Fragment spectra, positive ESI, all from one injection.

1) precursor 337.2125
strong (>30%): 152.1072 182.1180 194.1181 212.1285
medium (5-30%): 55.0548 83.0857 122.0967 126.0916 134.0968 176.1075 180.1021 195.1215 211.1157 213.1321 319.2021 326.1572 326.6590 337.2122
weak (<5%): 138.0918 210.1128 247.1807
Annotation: Likely formula C18H28N2O4 ([M+H]+, ion C18H29N2O4+). This scan alone may not settle the call. (p = 0.72). tR 3.4 min.
Peaks: 337.2122 C18H29N2O4+ precursor; 319.2021 C18H27N2O3+; 247.1807 C15H23N2O+; 212.1285 C11H18NO3+; 210.1128 C11H16NO3+; 194.1181 C11H16NO2+; 182.1180 C10H16NO2+; 180.1021 C10H14NO2+; 176.1075 C11H14NO+; 152.1072 C9H14NO+; 138.0918 C8H12NO+; 134.0968 C9H12N+; 126.0916 C7H12NO+; 122.0967 C8H12N+; 83.0857 C6H11+; 55.0548 C4H7+

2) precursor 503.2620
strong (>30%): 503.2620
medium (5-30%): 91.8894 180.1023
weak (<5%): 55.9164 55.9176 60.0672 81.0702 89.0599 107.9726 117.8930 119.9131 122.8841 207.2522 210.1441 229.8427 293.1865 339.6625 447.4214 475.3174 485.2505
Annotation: Composition C26H40NaO8+; not identified further. Another ion of the same compound would help confirm this. tR 3.6 min.

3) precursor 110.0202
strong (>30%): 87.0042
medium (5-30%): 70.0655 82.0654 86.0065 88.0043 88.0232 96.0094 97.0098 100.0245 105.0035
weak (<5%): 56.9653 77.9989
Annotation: Reads as magnesium adduct ion (MgC2H4N3O+). (p = 0.91). tR 3.4 min.

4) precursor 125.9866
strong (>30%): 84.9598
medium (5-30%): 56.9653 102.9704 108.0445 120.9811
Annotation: Reads as calcium adduct ion (CaC3H4NO2+). (p = 0.65). tR 3.4 min.

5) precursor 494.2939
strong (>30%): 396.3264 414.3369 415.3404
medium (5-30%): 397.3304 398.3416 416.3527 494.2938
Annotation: Likely formula C27H43NO5S ([M+H]+, ion C27H44NO5S+). (p = 0.80). tR 3.5 min.
Peaks: 494.2938 C27H44NO5S+ precursor; 414.3369 C27H44NO2+; 398.3416 C27H44NO+; 396.3264 C27H42NO+

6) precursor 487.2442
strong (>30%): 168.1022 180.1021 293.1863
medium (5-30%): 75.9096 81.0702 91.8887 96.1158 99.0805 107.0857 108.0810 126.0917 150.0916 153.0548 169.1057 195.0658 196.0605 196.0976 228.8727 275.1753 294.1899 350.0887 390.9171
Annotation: By mass alone: 153.0548 C8H9O3+, 150.0916 C9H12NO+, 126.0917 C7H12NO+, 108.0810 C7H10N+, 107.0857 C8H11+, 99.0805 C6H11O+, 81.0702 C6H9+. Candidate ion formulas, none certain: C26H35N2O7+, score 0.40. tR 3.6 min.

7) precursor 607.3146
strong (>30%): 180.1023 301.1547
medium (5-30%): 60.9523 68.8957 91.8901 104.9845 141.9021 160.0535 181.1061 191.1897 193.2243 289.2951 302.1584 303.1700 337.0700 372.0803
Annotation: Tentative composition C33H43N4O7+. (p = 0.72). tR 3.5 min.
Peaks: 337.0700 C17H11N3O5+•; 303.1700 C17H23N2O3+; 301.1547 C17H21N2O3+; 180.1023 C10H14NO2+

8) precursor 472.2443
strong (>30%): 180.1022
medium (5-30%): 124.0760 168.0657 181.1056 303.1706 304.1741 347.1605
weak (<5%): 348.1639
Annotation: By mass alone: 168.0657 C8H10NO3+, 124.0760 C7H10NO+. Candidate ion formulas, none certain: C25H34N3O6+, score 0.35. tR 3.4 min.

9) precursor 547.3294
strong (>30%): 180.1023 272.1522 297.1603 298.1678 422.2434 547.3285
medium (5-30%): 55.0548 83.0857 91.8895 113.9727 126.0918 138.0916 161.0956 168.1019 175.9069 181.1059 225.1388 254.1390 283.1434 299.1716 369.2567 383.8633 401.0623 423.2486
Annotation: Tentative composition C32H43N4O4+. This scan alone may not settle the call. (p = 0.67). tR 3.5 min.
Peaks: 547.3285 C32H43N4O4+ precursor; 422.2434 C25H32N3O3+; 298.1678 C18H22N2O2+•; 297.1603 C18H21N2O2+; 272.1522 C16H20N2O2+•; 254.1390 C13H20NO4+; 225.1388 C15H17N2+; 180.1023 C10H14NO2+; 168.1019 C9H14NO2+; 161.0956 C11H13O+; 138.0916 C8H12NO+; 126.0918 C7H12NO+; 83.0857 C6H11+; 55.0548 C4H7+

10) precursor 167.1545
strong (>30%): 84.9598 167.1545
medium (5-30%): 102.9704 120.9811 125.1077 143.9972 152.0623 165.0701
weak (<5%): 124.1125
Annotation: Tentative composition C10H19N2+. The call may need more than this one scan. tR 3.4 min.

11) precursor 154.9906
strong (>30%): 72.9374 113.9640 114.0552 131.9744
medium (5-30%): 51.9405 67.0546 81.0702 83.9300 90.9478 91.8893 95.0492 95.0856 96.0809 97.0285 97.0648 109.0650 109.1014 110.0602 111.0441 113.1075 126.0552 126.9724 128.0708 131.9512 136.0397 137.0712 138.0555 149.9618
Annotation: Reads as iron adduct ion (FeC4H7N2O+). (p = 0.97). tR 3.4 min.

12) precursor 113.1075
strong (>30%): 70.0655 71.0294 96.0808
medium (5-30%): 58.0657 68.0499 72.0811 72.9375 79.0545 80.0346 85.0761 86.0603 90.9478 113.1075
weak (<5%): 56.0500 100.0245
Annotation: Likely formula C6H12N2 ([M+H]+, ion C6H13N2+). tR 3.4 min.

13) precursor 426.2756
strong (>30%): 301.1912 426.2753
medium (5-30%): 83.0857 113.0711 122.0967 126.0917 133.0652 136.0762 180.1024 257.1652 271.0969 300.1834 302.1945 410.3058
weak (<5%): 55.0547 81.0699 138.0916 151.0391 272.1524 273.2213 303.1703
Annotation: Tentative composition C25H36N3O3+. (p = 0.69). tR 3.6 min.
Peaks: 426.2753 C25H36N3O3+ precursor; 303.1703 C17H23N2O3+; 301.1912 C18H25N2O2+; 273.2213 C19H29O+; 257.1652 C16H21N2O+; 180.1024 C10H14NO2+; 151.0391 C8H7O3+; 138.0916 C8H12NO+; 136.0762 C8H10NO+; 133.0652 C9H9O+; 126.0917 C7H12NO+; 122.0967 C8H12N+; 113.0711 C5H9N2O+; 83.0857 C6H11+; 81.0699 C6H9+; 55.0547 C4H7+

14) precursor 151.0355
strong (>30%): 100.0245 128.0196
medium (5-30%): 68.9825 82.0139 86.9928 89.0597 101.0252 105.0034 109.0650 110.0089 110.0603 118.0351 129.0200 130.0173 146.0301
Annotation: Reads as magnesium adduct ion (MgC5H7N2O2+). (p = 0.79). tR 3.4 min.

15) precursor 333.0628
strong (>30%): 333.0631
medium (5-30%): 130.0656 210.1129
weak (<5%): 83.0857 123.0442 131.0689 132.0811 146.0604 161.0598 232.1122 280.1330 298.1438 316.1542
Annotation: Likely Sulfadimethoxine, COc1cc(NS(=O)(=O)c2ccc(N)cc2)nc(OC)n1 (C12H14N4O4S, [M+Na]+). Likely class: Benzene and substituted derivatives. Another ion of the same compound would help confirm this. (p = 0.74). tR 3.4 min.
Peaks: 333.0631 C12H14N4NaO4S+ precursor; 161.0598 C10H9O2+; 146.0604 C9H8NO+; 132.0811 C9H10N+; 130.0656 C9H8N+; 123.0442 C7H7O2+; 83.0857 C6H11+

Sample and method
Sample origin: Homo sapiens
Acquired on: Q Exactive
Study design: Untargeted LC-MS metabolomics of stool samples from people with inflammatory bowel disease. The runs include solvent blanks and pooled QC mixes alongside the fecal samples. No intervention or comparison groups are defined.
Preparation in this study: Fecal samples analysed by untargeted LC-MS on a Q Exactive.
Material: feces
Clinical group: inflammatory bowel disease
Title: IBD Stool Samples Metabolomics
